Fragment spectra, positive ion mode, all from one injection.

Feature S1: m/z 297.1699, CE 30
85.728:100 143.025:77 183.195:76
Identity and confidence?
Best ion formula, uncertain: C16H25O5+. This ion alone may not settle the call. Much of the strong signal is not assigned to this ion. The spectrum may be mixed. Elutes at 8.6 min.

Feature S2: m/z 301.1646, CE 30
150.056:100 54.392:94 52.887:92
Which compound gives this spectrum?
Best ion formula, uncertain: C15H25O6+. This ion alone may not settle the call. Much of the strong signal is not assigned to this ion. Elutes at 8.6 min.

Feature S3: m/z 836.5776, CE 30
184.073:100[C5H15NO4P+] 165.818:4 675.504:3 164.001:3
Identity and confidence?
Best ion formula, uncertain: C47H83NO9P+. Elutes at 8.6 min.

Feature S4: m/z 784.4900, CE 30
184.073:100 185.076:40 643.470:33 186.078:30 164.009:16[C2H8NNaO4P+] 120.966:9 741.445:5[C41H67NaO8P+ loss of C2H5N]
Identity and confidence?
Best ion formula, uncertain: C43H72NNaO8P+. Estimated probability 0.68. Elutes at 8.6 min.

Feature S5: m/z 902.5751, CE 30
625.517:100 429.418:51 211.913:45 697.430:44[C37H64NO9P+•] 397.389:43
Which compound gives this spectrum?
Best ion formula, uncertain: C47H85NO13P+. This scan alone may not settle the call. Estimated probability 0.71. Elutes at 8.6 min.

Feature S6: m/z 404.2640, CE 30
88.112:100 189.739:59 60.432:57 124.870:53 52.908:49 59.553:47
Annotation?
Best ion formula, uncertain: C20H38NO7+. This scan alone may not settle the call. Much of the strong signal is not assigned to this ion. Elutes at 8.6 min.

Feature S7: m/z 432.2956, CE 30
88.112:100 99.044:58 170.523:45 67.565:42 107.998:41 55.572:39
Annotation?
Best ion formula, uncertain: C22H42NO7+. This scan alone may not settle the call. Much of the strong signal is not assigned to this ion. The spectrum may be mixed. Elutes at 8.6 min.

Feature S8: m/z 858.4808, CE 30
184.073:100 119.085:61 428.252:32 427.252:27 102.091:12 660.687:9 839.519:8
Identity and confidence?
By mass alone: 119.085 C9H11+, 102.091 C5H12NO+. No confident formula. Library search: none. Elutes at 8.6 min.

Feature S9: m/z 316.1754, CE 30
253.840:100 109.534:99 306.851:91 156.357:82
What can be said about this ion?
The ion is C15H26NO6+. This scan alone may not settle the call. Much of the strong signal is not assigned to this ion. The spectrum may be mixed. Elutes at 8.6 min.

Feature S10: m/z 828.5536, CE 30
184.073:100[C5H15NO4P+] 184.093:6 146.982:6 122.559:4 98.230:3 109.742:3
What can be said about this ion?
Lipid PC 40:9 (C48H78NO8P, [M+H]+); chains and positions are not fixed. Estimated probability 0.91. Elutes at 8.6 min.

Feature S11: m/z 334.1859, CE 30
97.065:100[C6H9O+] 131.070:90[C6H11O3+] 113.060:80[C6H9O2+] 101.060:68[C5H9O2+] 123.081:54[C8H11O+] 164.090:51 129.137:42
Which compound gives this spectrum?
Ion C15H28NO7+, likely [M+NH4]+ of C15H24O7; structure open. Estimated probability 0.75. Elutes at 8.6 min.

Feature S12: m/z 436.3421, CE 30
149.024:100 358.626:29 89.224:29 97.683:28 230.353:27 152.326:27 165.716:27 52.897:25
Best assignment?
The ion is C26H46NO4+. This scan alone may not settle the call. Much of the strong signal is not assigned to this ion. Elutes at 8.6 min.

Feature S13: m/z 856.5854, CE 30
184.073:100[C5H15NO4P+] 124.999:3 238.331:2 123.179:2 204.706:2 277.509:2 116.409:2 142.705:2
Identity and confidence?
Probably PC 42:9, C50H82NO8P, as [M+H]+. Estimated probability 0.73. Elutes at 8.6 min.

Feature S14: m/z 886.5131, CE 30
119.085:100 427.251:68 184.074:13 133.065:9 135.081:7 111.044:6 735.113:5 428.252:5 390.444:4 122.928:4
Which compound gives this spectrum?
By mass alone: 119.085 C9H11+, 111.044 C6H7O2+. No confident formula. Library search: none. Elutes at 8.6 min.

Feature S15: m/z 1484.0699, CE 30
184.073:100[C5H15NO4P+] 743.540:5 742.536:4 185.077:3
What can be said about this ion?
Best ion formula, uncertain: C82H153N2O16P2+. Elutes at 8.6 min.

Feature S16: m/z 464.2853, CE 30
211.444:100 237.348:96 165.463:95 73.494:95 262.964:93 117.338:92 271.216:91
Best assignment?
Best ion formula, uncertain: C22H42NO9+. This ion alone may not settle the call. Much of the strong signal is not assigned to this ion. Elutes at 8.6 min.

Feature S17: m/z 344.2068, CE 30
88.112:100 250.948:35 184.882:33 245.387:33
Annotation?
The ion is C17H30NO6+. This ion alone may not settle the call. Elutes at 8.6 min.

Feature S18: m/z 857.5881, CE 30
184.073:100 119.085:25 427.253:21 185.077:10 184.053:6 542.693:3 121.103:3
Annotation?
Lipid PC 42:9 (C50H82NO8P, [M+H]+); chains and positions are not fixed. What was isolated is the M+1 isotope of that ion. Estimated probability 0.91. Elutes at 8.6 min.

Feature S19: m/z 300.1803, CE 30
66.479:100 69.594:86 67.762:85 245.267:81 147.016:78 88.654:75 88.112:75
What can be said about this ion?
Best ion formula, uncertain: C15H26NO5+. This ion alone may not settle the call. Much of the strong signal is not assigned to this ion. Elutes at 8.6 min.

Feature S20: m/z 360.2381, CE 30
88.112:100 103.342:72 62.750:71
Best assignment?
Best ion formula, uncertain: C18H34NO6+. This scan alone may not settle the call. Much of the strong signal is not assigned to this ion. The spectrum may be mixed. Elutes at 8.6 min.

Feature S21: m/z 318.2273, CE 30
115.075:100[C6H11O2+] 97.065:96[C6H9O+] 99.044:91[C5H7O2+] 95.085:74[C7H11+] 111.081:68[C7H11O+] 53.014:46
Which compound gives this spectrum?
Best ion formula, uncertain: C16H32NO5+. This scan alone may not settle the call. Estimated probability 0.87. The spectrum may be mixed. Elutes at 8.6 min.

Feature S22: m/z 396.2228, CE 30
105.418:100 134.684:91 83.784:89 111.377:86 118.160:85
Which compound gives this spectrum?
Best ion formula, uncertain: C17H34NO9+. This ion alone may not settle the call. Much of the strong signal is not assigned to this ion. Elutes at 8.7 min.

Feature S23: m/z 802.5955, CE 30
619.470:100[C34H68O7P+] 146.982:89 184.073:48[C5H15NO4P+] 743.461:28 86.096:25[C5H12N+] 597.487:18 620.470:9 619.340:4 463.223:3 95.085:3 744.466:2 133.101:2 185.076:2
Identity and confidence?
A weak lead: PC 36:2;O, C44H84NO9P, [M+H]+. This spectrum alone may not be enough to confirm it. Estimated probability 0.62. The spectrum may be mixed. Elutes at 8.7 min.

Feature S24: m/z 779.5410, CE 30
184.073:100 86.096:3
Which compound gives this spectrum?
Best ion formula, uncertain: C44H77NO8P+. Elutes at 8.7 min.

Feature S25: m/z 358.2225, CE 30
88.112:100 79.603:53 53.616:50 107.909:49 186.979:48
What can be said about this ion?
Best ion formula, uncertain: C18H32NO6+. This ion alone may not settle the call. Much of the strong signal is not assigned to this ion. The spectrum may be mixed. Elutes at 8.7 min.

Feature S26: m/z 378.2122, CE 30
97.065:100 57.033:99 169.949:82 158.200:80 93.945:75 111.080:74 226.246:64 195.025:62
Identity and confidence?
Best ion formula, uncertain: C17H32NO8+. This scan alone may not settle the call. Elutes at 8.7 min.

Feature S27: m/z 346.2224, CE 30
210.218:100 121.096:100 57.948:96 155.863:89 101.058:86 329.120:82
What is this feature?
Best ion formula, uncertain: C17H32NO6+. This scan alone may not settle the call. Much of the strong signal is not assigned to this ion. Elutes at 8.7 min.

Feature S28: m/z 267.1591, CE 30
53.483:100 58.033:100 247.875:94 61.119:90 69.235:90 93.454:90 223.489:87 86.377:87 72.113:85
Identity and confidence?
The ion is C15H23O4+. This scan alone may not settle the call. Much of the strong signal is not assigned to this ion. Elutes at 8.7 min.

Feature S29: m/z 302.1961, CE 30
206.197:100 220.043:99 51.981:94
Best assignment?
Best ion formula, uncertain: C15H28NO5+. This scan alone may not settle the call. Much of the strong signal is not assigned to this ion. Elutes at 8.7 min.

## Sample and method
Instrument: Thermo Orbitrap ID-X Tribrid
Method: positive mode lipidomics, C18
Run type: pooled QC
Run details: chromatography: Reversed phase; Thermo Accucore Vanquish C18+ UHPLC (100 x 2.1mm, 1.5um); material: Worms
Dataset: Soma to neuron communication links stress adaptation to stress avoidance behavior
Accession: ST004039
